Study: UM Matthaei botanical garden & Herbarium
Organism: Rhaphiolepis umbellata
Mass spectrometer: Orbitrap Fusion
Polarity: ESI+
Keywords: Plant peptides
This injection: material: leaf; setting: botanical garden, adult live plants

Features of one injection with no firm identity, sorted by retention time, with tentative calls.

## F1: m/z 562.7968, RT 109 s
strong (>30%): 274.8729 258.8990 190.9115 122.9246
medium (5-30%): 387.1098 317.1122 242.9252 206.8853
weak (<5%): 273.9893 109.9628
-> Reads as inorganic or metal-containing ion.

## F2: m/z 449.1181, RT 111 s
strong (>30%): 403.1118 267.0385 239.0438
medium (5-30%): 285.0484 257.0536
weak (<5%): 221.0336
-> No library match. Formula: undetermined.

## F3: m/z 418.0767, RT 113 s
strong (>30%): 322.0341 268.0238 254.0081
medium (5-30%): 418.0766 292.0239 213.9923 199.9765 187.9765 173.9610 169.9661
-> Reads as iron adduct ion (FeC12H26O12+).

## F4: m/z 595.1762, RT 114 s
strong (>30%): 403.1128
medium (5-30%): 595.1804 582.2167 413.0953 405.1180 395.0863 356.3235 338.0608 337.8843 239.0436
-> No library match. Tentative formulas, best first: C26H31N2O14+ (64% of fragment height).

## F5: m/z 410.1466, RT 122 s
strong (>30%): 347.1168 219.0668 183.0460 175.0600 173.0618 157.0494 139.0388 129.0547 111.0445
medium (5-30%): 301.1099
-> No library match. Formula: undetermined. Fragments with one fitting formula: 111.0445 C6H7O2+.

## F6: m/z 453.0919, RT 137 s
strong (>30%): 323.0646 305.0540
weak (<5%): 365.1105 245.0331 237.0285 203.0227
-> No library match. Tentative formulas, best first: C14H21N4O11S+ (87% of fragment height).

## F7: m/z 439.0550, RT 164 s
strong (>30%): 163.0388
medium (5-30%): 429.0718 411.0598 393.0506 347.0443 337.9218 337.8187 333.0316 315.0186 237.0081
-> Reads as calcium adduct ion (CaC17H19O11+).

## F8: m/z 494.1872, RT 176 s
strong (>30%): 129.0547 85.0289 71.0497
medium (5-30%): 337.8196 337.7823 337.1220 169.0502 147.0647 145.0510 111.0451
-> [M+NH4]+ of C20H28O13; a weak lead is COc1cc(C(=O)O)ccc1OC1OC(CO)C(O)C(O)C1OC1OC(C)C(O)C(O)C1O or something close to it. Class: Tannins.
Assigned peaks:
- 71.0497 C4H7O+
- 85.0289 C4H5O2+
- 111.0451 C6H7O2+
- 129.0547 C6H9O3+
- 147.0647 C6H11O4+
- 169.0502 C8H9O4+

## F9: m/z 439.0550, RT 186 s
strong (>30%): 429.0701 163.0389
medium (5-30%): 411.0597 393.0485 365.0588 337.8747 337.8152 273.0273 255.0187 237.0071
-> Reads as calcium adduct ion (CaC17H19O11+).

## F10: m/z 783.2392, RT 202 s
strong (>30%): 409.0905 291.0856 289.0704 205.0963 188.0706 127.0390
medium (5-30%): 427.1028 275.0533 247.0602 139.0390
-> Best ion formula, uncertain: C41H39N2O14+.
Assigned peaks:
- 127.0390 C6H7O3+
- 139.0390 C7H7O3+
- 188.0706 C11H10NO2+
- 247.0602 C13H11O5+
- 289.0704 C15H13O6+
- 291.0856 C15H15O6+
- 409.0905 C17H17N2O10+
- 427.1028 C22H19O9+

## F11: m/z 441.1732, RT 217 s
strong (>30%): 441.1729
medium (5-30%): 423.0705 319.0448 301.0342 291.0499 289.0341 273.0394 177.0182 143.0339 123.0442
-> Best ion formula, uncertain: C19H30NaO10+. A better scan would help confirm this.

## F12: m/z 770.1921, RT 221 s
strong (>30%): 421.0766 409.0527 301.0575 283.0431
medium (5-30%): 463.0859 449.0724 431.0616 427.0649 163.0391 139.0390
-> Best ion formula, uncertain: C36H36NO18+.
Assigned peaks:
- 139.0390 C7H7O3+
- 163.0391 C9H7O3+
- 301.0575 C12H13O9+
- 421.0766 C19H17O11+
- 427.0649 C21H15O10+
- 431.0616 C20H15O11+
- 449.0724 C20H17O12+
- 463.0859 C21H19O12+

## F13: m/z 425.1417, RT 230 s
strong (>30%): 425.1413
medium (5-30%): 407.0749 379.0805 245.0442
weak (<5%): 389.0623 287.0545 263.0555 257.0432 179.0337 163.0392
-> Best ion formula, uncertain: C18H26NaO10+. A better scan would help confirm this.

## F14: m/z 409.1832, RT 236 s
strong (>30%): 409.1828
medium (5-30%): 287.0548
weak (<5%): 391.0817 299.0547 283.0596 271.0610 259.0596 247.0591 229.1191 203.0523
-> Best ion formula, uncertain: C19H30NaO8+. A better scan would help confirm this.

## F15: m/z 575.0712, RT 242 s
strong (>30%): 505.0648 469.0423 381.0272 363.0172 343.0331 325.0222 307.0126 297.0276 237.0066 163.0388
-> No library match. Tentative formulas, best first: C22H23O16S+ (100% of fragment height). If right, neutral C22H22O16S, [M+H]+. Assuming C22H23O16S+: fragment formulas: 381.0272 C16H13O9S+, 363.0172 C16H11O8S+, 343.0331 C10H15O11S+, 325.0222 C10H13O10S+, 307.0126 C10H11O9S+, 297.0276 C9H13O9S+, 237.0066 C7H9O7S+, 163.0388 C9H7O3+.

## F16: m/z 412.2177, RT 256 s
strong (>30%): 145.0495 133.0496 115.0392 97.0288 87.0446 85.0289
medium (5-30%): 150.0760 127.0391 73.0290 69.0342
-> [M+NH4]+ of C17H30O10; a weak lead is CC(C)=CCCOC1OC(COC2OCC(O)(CO)C2O)C(O)C(O)C1O or something close to it. Class: Fatty Acyls.
Assigned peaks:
- 69.0342 C4H5O+
- 73.0290 C3H5O2+
- 85.0289 C4H5O2+
- 87.0446 C4H7O2+
- 97.0288 C5H5O2+
- 115.0392 C5H7O3+
- 127.0391 C6H7O3+
- 133.0496 C5H9O4+
- 145.0495 C6H9O4+
- 150.0760 C5H12NO4+

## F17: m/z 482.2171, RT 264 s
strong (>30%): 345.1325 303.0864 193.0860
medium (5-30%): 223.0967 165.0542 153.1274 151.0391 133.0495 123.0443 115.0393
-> Best ion formula, uncertain: C27H32NO7+.
Assigned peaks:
- 115.0393 C5H7O3+
- 123.0443 C7H7O2+
- 133.0495 C5H9O4+
- 151.0391 C8H7O3+
- 153.1274 C10H17O+
- 165.0542 C9H9O3+
- 193.0860 C11H13O3+
- 223.0967 C12H15O4+
- 303.0864 C16H15O6+
- 345.1325 C19H21O6+

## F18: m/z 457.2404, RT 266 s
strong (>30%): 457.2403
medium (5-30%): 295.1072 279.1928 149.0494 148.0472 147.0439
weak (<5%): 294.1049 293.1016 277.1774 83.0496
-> Likely formula C21H38O9 ([M+Na]+, ion C21H38NaO9+). A better scan would help confirm this.
Assigned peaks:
- 83.0496 C5H7O+
- 147.0439 C9H7O2+
- 277.1774 C15H26NaO3+
- 279.1928 C15H28NaO3+
- 457.2403 C21H38NaO9+ (precursor)

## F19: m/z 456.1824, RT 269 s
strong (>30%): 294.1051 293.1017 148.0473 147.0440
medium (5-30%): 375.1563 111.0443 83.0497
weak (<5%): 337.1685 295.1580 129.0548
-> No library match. Formula: undetermined. Fragments with one fitting formula: 111.0443 C6H7O2+, 83.0497 C5H7O+.

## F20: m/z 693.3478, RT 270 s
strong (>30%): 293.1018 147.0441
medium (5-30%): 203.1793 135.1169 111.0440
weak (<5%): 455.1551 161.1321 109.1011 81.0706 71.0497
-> Best ion formula, uncertain: C36H53O13+.
Assigned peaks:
- 71.0497 C4H7O+
- 81.0706 C6H9+
- 111.0440 C6H7O2+
- 135.1169 C10H15+
- 147.0441 C9H7O2+
- 161.1321 C12H17+
- 203.1793 C15H23+
- 293.1018 C15H17O6+
- 455.1551 C21H27O11+

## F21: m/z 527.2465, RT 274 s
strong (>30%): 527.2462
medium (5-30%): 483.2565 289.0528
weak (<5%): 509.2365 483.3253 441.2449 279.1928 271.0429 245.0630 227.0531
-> Likely formula C24H40O11 ([M+Na]+, ion C24H40NaO11+).
Assigned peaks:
- 227.0531 C8H12NaO6+
- 245.0630 C8H14NaO7+
- 279.1928 C15H28NaO3+
- 289.0528 C9H14NaO9+
- 441.2449 C21H38NaO8+ (C3H2O3 lost)
- 483.2565 C23H40NaO9+ (CO2 lost)
- 509.2365 C24H38NaO10+ (H2O lost)
- 527.2462 C24H40NaO11+ (precursor)

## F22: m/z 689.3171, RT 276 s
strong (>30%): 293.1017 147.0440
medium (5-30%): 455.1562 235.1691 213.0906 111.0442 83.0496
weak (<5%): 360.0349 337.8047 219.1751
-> Best ion formula, uncertain: C36H49O13+.
Assigned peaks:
- 83.0496 C5H7O+
- 111.0442 C6H7O2+
- 147.0440 C9H7O2+
- 213.0906 C14H13O2+
- 219.1751 C15H23O+
- 235.1691 C15H23O2+
- 293.1017 C15H17O6+
- 455.1562 C21H27O11+

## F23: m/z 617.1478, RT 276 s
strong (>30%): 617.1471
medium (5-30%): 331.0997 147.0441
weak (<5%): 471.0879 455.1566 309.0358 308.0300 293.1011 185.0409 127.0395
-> Likely kaempferol-3-O-rutinoside, CC1OC(OCC2OC(Oc3c(-c4ccc(O)cc4)oc4cc(O)cc(O)c4c3=O)C(O)C(O)C2O)C(O)C(O)C1O or a close isomer (C27H30O15, [M+Na]+). Class: Flavonoids.
Assigned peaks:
- 127.0395 C6H7O3+
- 147.0441 C9H7O2+
- 331.0997 C12H20NaO9+
- 455.1566 C21H27O11+
- 617.1471 C27H30NaO15+ (precursor)
Structure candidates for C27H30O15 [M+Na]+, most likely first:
- kaempferol-3-O-rutinoside, CC1OC(OCC2OC(Oc3c(-c4ccc(O)cc4)oc4cc(O)cc(O)c4c3=O)C(O)C(O)C2O)C(O)C(O)C1O 0.47
- Kaempferol-7-O-neohesperidoside, CC1OC(OC2C(Oc3c(-c4ccc(O)cc4)oc4cc(O)cc(O)c4c3=O)OC(CO)C(O)C2O)C(O)C(O)C1O 0.08
- kaempfenol-3-rham(4)-gluc, CC1OC(OC2C(CO)OC(Oc3c(-c4ccc(O)cc4)oc4cc(O)cc(O)c4c3=O)C(O)C2O)C(O)C(O)C1O 0.04
- something else 0.41

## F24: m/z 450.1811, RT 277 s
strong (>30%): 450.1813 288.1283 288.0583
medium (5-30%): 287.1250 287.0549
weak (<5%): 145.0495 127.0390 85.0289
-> Best ion formula, uncertain: C21H30NaO9+. The selected precursor is its M+1 isotope peak.

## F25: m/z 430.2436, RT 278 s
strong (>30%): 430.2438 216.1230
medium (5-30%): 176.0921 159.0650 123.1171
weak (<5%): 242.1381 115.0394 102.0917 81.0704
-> Likely COC(=O)CCC(=O)OCCN1C(C)(C)CC(OC(=O)CCC(=O)OC)CC1(C)C (C21H35NO8, [M+H]+). Class: Carboxylic acids and derivatives.
Assigned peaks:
- 115.0394 C5H7O3+ (piece *C(=O)CCC(=O)OC)
- 123.1171 C9H15+
- 159.0650 C7H11O4+ (piece *CCOC(=O)CCC(=O)OC)
- 176.0921 C7H14NO4+
- 216.1230 C10H18NO4+
- 430.2438 C21H36NO8+ (precursor)
Structure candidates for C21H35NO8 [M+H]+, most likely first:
- COC(=O)CCC(=O)OCCN1C(C)(C)CC(OC(=O)CCC(=O)OC)CC1(C)C 0.77
- something else 0.23

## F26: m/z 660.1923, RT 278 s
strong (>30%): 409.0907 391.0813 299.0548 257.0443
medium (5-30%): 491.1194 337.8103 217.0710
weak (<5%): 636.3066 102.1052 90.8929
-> Likely formula C31H30O15 ([M+NH4]+, ion C31H34NO15+). A better scan would help confirm this.
Assigned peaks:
- 217.0710 C9H13O6+
- 257.0443 C14H9O5+
- 299.0548 C16H11O6+
- 391.0813 C22H15O7+
- 409.0907 C22H17O8+
- 491.1194 C23H23O12+

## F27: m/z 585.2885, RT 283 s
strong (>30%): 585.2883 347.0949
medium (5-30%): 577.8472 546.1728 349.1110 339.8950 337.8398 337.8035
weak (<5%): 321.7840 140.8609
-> Best ion formula, uncertain: C27H46NaO12+.
Assigned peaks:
- 347.0949 C12H20NaO10+
- 349.1110 C12H22NaO10+
- 585.2883 C27H46NaO12+ (precursor)

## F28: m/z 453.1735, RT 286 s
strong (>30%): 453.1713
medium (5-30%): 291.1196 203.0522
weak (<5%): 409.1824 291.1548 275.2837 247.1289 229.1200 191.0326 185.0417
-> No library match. Formula: undetermined.

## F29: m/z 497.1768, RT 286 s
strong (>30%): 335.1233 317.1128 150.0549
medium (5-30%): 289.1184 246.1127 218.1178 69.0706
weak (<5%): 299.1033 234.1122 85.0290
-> Likely formula C22H28N2O11 ([M+H]+, ion C22H29N2O11+).
Assigned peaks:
- 69.0706 C5H9+
- 85.0290 C4H5O2+
- 150.0549 C8H8NO2+
- 218.1178 C13H16NO2+
- 246.1127 C14H16NO3+
- 289.1184 C15H17N2O4+
- 299.1033 C16H15N2O4+
- 317.1128 C16H17N2O5+
- 335.1233 C16H19N2O6+

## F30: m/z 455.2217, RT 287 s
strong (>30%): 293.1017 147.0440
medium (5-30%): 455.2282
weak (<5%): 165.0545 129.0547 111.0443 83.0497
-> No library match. Tentative formulas, best first: C22H35N2O6S+ (100% of fragment height).
